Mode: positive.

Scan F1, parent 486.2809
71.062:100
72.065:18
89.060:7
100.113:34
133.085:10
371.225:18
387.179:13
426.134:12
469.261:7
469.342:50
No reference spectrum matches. No confident formula. Fragments with one fitting formula: 100.113 C6H14N+, 89.060 C4H9O2+, 71.062 C3H7N2+. Eluted at 0.6 min.

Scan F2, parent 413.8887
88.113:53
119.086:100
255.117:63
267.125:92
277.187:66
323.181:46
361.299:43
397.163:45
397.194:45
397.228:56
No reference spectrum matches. No confident formula. Fragments with one fitting formula: 119.086 C9H11+, 88.113 C5H14N+. Eluted at 0.6 min.

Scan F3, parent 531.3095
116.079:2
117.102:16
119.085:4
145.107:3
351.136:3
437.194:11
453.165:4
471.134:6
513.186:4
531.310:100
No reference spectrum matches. No confident formula. Fragments with one fitting formula: 145.107 C5H13N4O+, 117.102 C5H13N2O+. Eluted at 0.8 min.

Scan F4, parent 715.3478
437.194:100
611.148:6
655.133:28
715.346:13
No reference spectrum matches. Tentative formulas, best first: C42H51O10+, score 0.08. Eluted at 0.8 min.

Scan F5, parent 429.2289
59.062:3
119.085:32 = C9H11+
133.101:22 = C10H13+
135.082:2
149.097:4 = C10H13O+
309.169:3 = C17H25O5+
313.122:16 = C22H17O2+
369.183:25
411.221:2
429.229:100 = precursor
Ion formula probably C25H33O6+. A better scan would help confirm this. Eluted at 0.8 min.
Chance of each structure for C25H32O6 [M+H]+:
- Cc1ccc(C2OC3COC(c4ccc(C(C)C)cc4)OC3C(C(O)CO)O2)cc1C (0.07)
- Cc1ccc(C2OCC3OC(c4ccc(C(C)C)cc4)OC(C(O)CO)C3O2)cc1C (0.04)
- something else (0.89)

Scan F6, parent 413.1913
59.061:5
115.075:19 = C6H11O2+
129.057:8
133.065:100 = C9H9O+
263.128:33 = C15H19O4+
279.124:89 = C15H19O5+
395.175:6
395.192:11
395.310:6
396.312:4
Ion C24H29O6+, likely [M+H]+ of C24H28O6; structure open. Eluted at 0.8 min.

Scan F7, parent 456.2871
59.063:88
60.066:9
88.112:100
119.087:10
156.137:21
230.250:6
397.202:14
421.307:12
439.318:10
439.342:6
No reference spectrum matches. No confident formula. Fragments with one fitting formula: 119.087 C9H11+, 88.112 C5H14N+. Eluted at 0.9 min.

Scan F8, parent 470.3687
74.097:8
88.112:4
89.061:5 = C4H9O2+
113.060:4 = C6H9O2+
133.084:6
327.199:7 = C14H31O8+
453.223:4
453.243:3
453.343:41 = C23H49O8+ loss of NH3
470.370:100 = precursor
Ion formula probably C23H52NO8+. Eluted at 1.0 min.
Chance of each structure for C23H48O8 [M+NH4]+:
- CCCCCCCCCOCCOCCOCCOCCOCCOCCOCCO (0.38)
- something else (0.62)

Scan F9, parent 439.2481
111.044:5 = C6H7O2+
119.085:100 = C9H11+
133.065:23 = C9H9O+
151.071:5
261.114:50 = C15H17O4+
305.170:6
338.202:8
338.221:7
379.193:4 = C24H27O4+ loss of C3H8O
439.245:82 = precursor
Ion formula probably C27H35O5+. Eluted at 1.0 min.

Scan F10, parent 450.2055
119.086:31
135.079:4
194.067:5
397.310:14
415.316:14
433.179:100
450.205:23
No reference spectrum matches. Tentative formulas, best first: C22H32N3O5S+, score 0.53. If C22H32N3O5S+: main product ions: 433.179 C22H29N2O5S+, 119.086 C9H11+. Neutral losses: NH3 to 433.179. Eluted at 1.0 min.

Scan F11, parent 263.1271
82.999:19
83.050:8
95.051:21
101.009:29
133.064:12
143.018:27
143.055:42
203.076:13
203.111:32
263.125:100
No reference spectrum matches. No confident formula. Eluted at 1.0 min.

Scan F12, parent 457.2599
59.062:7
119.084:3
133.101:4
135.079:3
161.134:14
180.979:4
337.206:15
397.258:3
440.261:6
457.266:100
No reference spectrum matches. Tentative formulas, best first: C28H33N4O2+, score 0.11. Fragments with one fitting formula: 161.134 C12H17+, 133.101 C10H13+, 59.062 C2H7N2+. Eluted at 1.1 min.

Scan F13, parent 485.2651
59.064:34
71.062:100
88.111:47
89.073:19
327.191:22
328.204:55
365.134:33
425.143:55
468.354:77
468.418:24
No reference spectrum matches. No confident formula. Fragments with one fitting formula: 88.111 C5H14N+. Eluted at 1.1 min.

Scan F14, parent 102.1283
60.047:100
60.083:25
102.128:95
Ion formula probably C6H16N+. Eluted at 1.1 min.

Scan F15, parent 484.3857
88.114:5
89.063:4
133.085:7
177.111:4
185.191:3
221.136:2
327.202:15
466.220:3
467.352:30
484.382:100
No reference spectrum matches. Tentative formulas, best first: C23H55N3O5P+, score 0.09. Eluted at 1.1 min.

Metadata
Method: QTOF positive mode
Run type: pooled QC
Title: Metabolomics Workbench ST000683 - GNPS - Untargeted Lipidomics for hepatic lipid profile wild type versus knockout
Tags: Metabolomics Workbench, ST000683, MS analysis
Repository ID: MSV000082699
